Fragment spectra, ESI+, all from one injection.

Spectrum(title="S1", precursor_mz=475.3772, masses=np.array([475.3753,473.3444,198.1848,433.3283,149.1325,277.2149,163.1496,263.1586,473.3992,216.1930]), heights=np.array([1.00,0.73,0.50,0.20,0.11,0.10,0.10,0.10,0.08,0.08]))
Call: Tentative composition C28H52NaO4+. This ion alone may not settle the call. Eluted at 396 s.

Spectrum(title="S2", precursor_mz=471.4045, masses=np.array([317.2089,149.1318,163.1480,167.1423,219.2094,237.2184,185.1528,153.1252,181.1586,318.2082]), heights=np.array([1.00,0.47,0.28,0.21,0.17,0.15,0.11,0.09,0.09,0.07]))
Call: Tentative composition C28H55O5+. Likely class: Fatty Acyls. Confidence 0.82. Eluted at 368 s.
Annotated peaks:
m/z 167.1423 C11H19O+
m/z 181.1586 C12H21O+
m/z 185.1528 C11H21O2+
m/z 219.2094 C16H27+
Ranked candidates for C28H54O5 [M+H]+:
2-(14-hydroxytetradecanoyloxy)tetradecanoic acid, CCCCCCCCCCCCC(OC(=O)CCCCCCCCCCCCCO)C(=O)O 0.10
none of these 0.90

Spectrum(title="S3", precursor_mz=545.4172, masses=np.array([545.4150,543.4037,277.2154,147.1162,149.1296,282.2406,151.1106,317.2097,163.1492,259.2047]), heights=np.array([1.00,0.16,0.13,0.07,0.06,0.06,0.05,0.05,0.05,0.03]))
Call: No annotation. Eluted at 399 s.

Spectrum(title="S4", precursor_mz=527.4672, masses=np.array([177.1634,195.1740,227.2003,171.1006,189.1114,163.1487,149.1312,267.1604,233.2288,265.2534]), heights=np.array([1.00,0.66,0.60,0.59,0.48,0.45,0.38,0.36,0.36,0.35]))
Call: Tentative composition C32H63O5+. Confidence 0.87. Eluted at 395 s.
Annotated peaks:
m/z 171.1006 C9H15O3+
m/z 177.1634 C13H21+
m/z 189.1114 C9H17O4+
m/z 195.1740 C13H23O+
m/z 227.2003 C14H27O2+

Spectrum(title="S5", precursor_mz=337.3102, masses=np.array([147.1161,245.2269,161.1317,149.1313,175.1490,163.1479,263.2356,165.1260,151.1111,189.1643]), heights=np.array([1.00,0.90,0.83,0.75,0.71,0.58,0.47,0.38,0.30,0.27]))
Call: Ranked ion formulas (unconfirmed): C22H41O2+, score 0.48. Eluted at 382 s.

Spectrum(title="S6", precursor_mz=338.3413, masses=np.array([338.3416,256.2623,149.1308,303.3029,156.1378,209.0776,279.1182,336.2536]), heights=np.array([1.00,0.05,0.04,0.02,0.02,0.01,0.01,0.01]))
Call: Likely formula C22H43NO ([M+H]+, ion C22H44NO+). Eluted at 369 s.

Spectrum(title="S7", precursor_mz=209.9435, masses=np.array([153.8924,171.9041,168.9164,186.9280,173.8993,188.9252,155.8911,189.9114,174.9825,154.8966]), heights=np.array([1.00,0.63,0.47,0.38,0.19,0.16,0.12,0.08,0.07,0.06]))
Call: Likely inorganic or metal-containing ion. Confidence 0.80. Eluted at 683 s.

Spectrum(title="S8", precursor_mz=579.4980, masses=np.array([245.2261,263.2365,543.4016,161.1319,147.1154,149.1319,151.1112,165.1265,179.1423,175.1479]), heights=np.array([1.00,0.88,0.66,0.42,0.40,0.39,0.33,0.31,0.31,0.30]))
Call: Tentatively CCCCCCC(O)CC=CCCCCCCCC(=O)OC(CC=CCCCCCCCC(=O)O)CCCCCC or a related isomer (C36H66O5, [M+H]+). Likely class: Fatty Acyls. Confidence 0.52. Eluted at 379 s.
Annotated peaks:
m/z 179.1423 C12H19O+
m/z 245.2261 C18H29+
m/z 263.2365 C18H31O+
Ranked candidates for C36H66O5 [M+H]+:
CCCCCCC(O)CC=CCCCCCCCC(=O)OC(CC=CCCCCCCCC(=O)O)CCCCCC 0.10
CCCCCCC(CC=CCCCCCCCC(=O)O)OC(CC=CCCCCCCCC(=O)O)CCCCCC 0.07
CCCCCC=CCC(CCCCCCCCC(=O)O)OC(CC=CCCCCC)CCCCCCCCC(=O)O 0.05
10-[(Z)-10-hydroxyoctadec-12-enoyl]oxyoctadec-12-enoic acid, CCCCCC=CCC(O)CCCCCCCCC(=O)OC(CC=CCCCCC)CCCCCCCCC(=O)O 0.04
CCCCCC=CCCC(CCCCCCCC(=O)O)OC(CCC=CCCCCC)CCCCCCCC(=O)O 0.03
none of these 0.71

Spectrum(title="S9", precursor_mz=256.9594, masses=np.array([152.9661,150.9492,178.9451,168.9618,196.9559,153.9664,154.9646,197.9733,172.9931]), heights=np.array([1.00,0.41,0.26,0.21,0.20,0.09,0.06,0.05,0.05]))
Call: Likely inorganic or metal-containing ion. Confidence 0.80. Eluted at 676 s.

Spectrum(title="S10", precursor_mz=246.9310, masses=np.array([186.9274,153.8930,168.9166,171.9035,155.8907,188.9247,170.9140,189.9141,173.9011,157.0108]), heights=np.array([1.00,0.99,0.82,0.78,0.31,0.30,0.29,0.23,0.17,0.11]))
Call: Likely inorganic or metal-containing ion. Confidence 0.80. Eluted at 693 s.

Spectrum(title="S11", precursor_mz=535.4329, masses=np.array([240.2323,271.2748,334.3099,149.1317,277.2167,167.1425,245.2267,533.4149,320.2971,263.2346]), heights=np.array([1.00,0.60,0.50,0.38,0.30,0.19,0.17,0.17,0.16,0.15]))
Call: Unassigned. Eluted at 398 s.

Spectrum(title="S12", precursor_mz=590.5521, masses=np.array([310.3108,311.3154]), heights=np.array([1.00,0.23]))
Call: Tentative composition C38H72NO3+. Likely class: Sphingolipids. Confidence 0.81. Eluted at 519 s.
Annotated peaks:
m/z 310.3108 C20H40NO+

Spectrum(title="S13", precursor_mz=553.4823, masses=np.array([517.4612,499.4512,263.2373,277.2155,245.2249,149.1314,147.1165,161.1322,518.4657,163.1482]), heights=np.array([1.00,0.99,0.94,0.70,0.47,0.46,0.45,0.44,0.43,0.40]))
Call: Likely formula C34H64O5 ([M+H]+, ion C34H65O5+). Confidence 0.89. Eluted at 373 s.
Annotated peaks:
m/z 245.2249 C18H29+
m/z 263.2373 C18H31O+
m/z 499.4512 C34H59O2+
m/z 517.4612 C34H61O3+

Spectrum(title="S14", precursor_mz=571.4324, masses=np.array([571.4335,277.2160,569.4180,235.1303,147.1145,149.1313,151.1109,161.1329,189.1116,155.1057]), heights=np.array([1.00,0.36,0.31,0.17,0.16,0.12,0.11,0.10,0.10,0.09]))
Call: Not annotated. Eluted at 401 s.

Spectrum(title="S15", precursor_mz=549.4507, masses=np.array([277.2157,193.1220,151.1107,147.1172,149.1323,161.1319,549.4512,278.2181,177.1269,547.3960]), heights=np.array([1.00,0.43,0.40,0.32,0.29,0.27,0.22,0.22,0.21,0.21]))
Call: Tentative composition C34H61O5+. This scan alone may not settle the call. Confidence 0.81. Eluted at 400 s.
Annotated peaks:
m/z 177.1269 C12H17O+
m/z 193.1220 C12H17O2+
m/z 549.4512 precursor

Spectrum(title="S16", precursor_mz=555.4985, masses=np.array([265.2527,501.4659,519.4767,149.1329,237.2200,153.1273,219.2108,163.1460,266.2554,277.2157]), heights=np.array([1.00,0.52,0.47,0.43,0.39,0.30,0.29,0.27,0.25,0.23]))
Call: Ranked ion formulas (unconfirmed): C34H67O5+, score 0.73. The first would be C34H66O5 as [M+H]+. If C34H67O5+: fragment formulas: 519.4767 C34H63O3+, 501.4659 C34H61O2+, 265.2527 C18H33O+, 237.2200 C16H29O+, 219.2108 C16H27+. Precursor loses 2 H2O to 519.4767, 3 H2O to 501.4659. Eluted at 391 s.

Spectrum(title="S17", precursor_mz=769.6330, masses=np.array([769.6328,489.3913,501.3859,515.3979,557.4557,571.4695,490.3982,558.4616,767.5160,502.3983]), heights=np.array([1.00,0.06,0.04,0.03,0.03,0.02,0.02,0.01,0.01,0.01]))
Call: Tentative composition C49H85O6+. Eluted at 662 s.
Annotated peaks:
m/z 489.3913 C31H53O4+
m/z 557.4557 C36H61O4+
m/z 558.4616 C36H62O4+•
m/z 571.4695 C37H63O4+
m/z 769.6328 precursor

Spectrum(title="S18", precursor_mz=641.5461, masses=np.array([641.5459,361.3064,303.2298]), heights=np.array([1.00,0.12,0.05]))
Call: Tentative composition C40H74NaO4+. This ion alone may not settle the call. Confidence 0.58. Eluted at 594 s.
Annotated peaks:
m/z 303.2298 C18H32NaO2+
m/z 361.3064 C22H42NaO2+
m/z 641.5459 precursor

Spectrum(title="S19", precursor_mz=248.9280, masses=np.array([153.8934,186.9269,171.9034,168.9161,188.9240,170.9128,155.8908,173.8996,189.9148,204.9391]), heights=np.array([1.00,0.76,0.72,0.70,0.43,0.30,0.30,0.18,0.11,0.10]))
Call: Likely inorganic or metal-containing ion. Confidence 0.80. Eluted at 693 s.

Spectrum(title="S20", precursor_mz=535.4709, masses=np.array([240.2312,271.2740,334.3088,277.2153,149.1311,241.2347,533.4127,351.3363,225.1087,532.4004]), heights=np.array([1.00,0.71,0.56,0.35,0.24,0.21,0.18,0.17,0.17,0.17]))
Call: Composition C34H63O4+; not identified further. This scan alone may not settle the call. Some main peaks are unassigned, so the spectrum may be mixed. Eluted at 400 s.

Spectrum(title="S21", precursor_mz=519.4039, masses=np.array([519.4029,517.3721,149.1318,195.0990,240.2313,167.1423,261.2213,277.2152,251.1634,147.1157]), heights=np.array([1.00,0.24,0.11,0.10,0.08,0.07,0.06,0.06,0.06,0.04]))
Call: Tentative composition C32H55O5+. Eluted at 404 s.

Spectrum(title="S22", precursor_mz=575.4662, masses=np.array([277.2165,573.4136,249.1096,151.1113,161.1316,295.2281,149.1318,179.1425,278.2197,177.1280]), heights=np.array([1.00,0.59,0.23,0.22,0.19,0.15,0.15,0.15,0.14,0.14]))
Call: Tentative composition C36H63O5+. Confidence 0.52. Eluted at 391 s.
Annotated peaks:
m/z 177.1280 C12H17O+
m/z 179.1425 C12H19O+

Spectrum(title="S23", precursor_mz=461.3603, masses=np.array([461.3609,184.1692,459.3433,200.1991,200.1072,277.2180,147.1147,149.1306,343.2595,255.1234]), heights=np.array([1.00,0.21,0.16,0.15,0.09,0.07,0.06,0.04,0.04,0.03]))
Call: Tentative composition C29H49O4+. This scan alone may not settle the call. Eluted at 380 s.

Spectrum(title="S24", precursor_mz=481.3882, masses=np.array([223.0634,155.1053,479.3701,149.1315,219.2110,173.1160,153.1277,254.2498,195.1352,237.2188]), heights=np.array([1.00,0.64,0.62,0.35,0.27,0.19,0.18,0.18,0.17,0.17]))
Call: No confident match or formula. Eluted at 372 s.

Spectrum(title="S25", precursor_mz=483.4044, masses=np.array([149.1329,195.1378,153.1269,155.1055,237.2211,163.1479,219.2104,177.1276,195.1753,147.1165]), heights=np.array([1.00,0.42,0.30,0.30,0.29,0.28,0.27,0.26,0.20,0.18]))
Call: Tentative composition C29H55O5+. Confidence 0.59. Eluted at 374 s.
Annotated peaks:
m/z 155.1055 C9H15O2+
m/z 177.1276 C12H17O+
m/z 195.1378 C12H19O2+
m/z 219.2104 C16H27+
m/z 237.2211 C16H29O+

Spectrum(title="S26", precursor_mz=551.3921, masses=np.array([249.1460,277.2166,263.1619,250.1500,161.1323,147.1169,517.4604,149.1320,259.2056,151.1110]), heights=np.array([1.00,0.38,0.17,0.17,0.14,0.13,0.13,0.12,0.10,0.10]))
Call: Likely formula C30H56O7 ([M+Na]+, ion C30H56NaO7+). This scan alone may not settle the call. Confidence 0.81. Eluted at 371 s.
Annotated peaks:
m/z 249.1460 C13H22NaO3+
m/z 259.2056 C18H27O+
m/z 263.1619 C14H24NaO3+

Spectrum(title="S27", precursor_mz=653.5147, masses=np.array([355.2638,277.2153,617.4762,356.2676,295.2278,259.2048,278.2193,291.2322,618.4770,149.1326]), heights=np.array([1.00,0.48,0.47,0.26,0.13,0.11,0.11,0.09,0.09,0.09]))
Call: Tentative composition C42H69O5+. Likely class: Steroids and steroid derivatives. Confidence 0.83. Eluted at 404 s.
Annotated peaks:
m/z 259.2048 C18H27O+
m/z 291.2322 C19H31O2+
m/z 355.2638 C24H35O2+

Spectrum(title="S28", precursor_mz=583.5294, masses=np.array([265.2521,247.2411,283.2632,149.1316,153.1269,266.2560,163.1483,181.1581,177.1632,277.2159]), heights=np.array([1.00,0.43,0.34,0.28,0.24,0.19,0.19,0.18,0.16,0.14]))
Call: Tentatively 12-(12-hydroxyoctadecanoyloxy)octadecanoic acid, CCCCCCC(O)CCCCCCCCCCC(=O)OC(CCCCCC)CCCCCCCCCCC(=O)O or a related isomer (C36H70O5, [M+H]+). Likely class: Fatty Acyls. Confidence 0.52. Eluted at 411 s.
Annotated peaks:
m/z 177.1632 C13H21+
m/z 181.1581 C12H21O+
m/z 247.2411 C18H31+
m/z 265.2521 C18H33O+
m/z 283.2632 C18H35O2+
Ranked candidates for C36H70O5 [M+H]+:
12-(12-hydroxyoctadecanoyloxy)octadecanoic acid, CCCCCCC(O)CCCCCCCCCCC(=O)OC(CCCCCC)CCCCCCCCCCC(=O)O 0.23
12-(7-hydroxyoctadecanoyloxy)octadecanoic acid, CCCCCCCCCCCC(O)CCCCCC(=O)OC(CCCCCC)CCCCCCCCCCC(=O)O 0.08
2-(12-hydroxyoctadecanoyloxy)octadecanoic acid, CCCCCCCCCCCCCCCCC(OC(=O)CCCCCCCCCCC(O)CCCCCC)C(=O)O 0.08
2-(18-hydroxyoctadecanoyloxy)octadecanoic acid, CCCCCCCCCCCCCCCCC(OC(=O)CCCCCCCCCCCCCCCCCO)C(=O)O 0.04
none of these 0.57

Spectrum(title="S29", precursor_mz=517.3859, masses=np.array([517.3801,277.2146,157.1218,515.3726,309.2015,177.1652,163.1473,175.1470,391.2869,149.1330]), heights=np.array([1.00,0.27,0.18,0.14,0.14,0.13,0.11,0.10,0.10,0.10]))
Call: No confident match or formula. Eluted at 392 s.

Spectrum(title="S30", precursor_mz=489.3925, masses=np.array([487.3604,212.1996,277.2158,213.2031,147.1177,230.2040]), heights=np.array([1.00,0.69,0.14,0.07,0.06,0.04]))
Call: Composition C29H54NaO4+; not identified further. This ion alone may not settle the call. Some main peaks are unassigned, so the spectrum may be mixed. Eluted at 413 s.

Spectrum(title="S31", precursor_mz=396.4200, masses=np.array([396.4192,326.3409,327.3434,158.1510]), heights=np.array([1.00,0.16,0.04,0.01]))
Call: Likely formula C26H53NO ([M+H]+, ion C26H54NO+). Likely class: Fatty Acyls. Confidence 0.99. Eluted at 423 s.
Annotated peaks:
m/z 326.3409 C21H44NO+
m/z 396.4192 precursor
Ranked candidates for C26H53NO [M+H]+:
amylamine-C21:0, CCCCCCCCCCCCCCCCCCCCC(=O)NCCCCC 0.30
CCCCCCCCCCCCCCCCCCCCC(=O)NCCC(C)C (in silico) 0.06
none of these 0.64

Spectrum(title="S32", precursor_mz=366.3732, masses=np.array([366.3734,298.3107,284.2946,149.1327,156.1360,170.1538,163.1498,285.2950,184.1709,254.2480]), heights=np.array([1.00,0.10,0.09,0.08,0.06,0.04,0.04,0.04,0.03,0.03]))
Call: Likely formula C24H47NO ([M+H]+, ion C24H48NO+). Likely class: Fatty Acyls. Confidence 0.93. Eluted at 388 s.
Annotated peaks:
m/z 170.1538 C10H20NO+
m/z 254.2480 C16H32NO+
m/z 284.2946 C18H38NO+
m/z 298.3107 C19H40NO+
m/z 366.3734 precursor

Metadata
Mass spectrometer: maXis
Preparation in this study: Chemically synthesized acyl ester mixtures; LC-MS/MS on Bruker maXis HD Q-ToF, Kinetex polar C18 column, water/acetonitrile with 0.1% formic acid gradient, positive mode.
Run type: standard
Method: LC-MS/MS, maXis Q-ToF, positive mode
Material: synthetic acyl ester mixture with fatty acid C18:2
Data set: Synthetic mixtures of acyl esters
Tags: acyl esters, lipid
